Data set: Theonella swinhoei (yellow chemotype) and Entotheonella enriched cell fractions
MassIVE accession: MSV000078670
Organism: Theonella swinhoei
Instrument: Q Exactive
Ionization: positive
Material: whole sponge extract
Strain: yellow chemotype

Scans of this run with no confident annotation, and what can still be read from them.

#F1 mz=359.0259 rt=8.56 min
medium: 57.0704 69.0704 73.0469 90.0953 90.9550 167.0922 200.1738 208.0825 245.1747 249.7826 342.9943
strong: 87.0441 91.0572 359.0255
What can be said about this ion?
By mass alone: 87.0441 C4H7O2+.

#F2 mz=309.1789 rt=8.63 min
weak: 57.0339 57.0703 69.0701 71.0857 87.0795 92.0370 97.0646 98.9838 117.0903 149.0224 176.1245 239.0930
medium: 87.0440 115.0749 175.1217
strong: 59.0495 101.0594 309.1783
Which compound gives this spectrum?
By mass alone: 117.0903 C6H13O2+, 115.0749 C6H11O2+, 101.0594 C5H9O2+, 87.0440 C4H7O2+.

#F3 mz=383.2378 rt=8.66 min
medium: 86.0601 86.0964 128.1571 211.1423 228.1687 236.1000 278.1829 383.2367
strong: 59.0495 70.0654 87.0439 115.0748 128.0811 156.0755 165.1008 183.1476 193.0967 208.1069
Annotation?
By mass alone: 156.0755 C6H10N3O2+, 128.0811 C5H10N3O+, 115.0748 C6H11O2+, 87.0439 C4H7O2+, 86.0964 C5H12N+, 86.0601 C4H8NO+, 70.0654 C4H8N+. Commonly read as 70.0654 (proline immonium), though other structures fit.
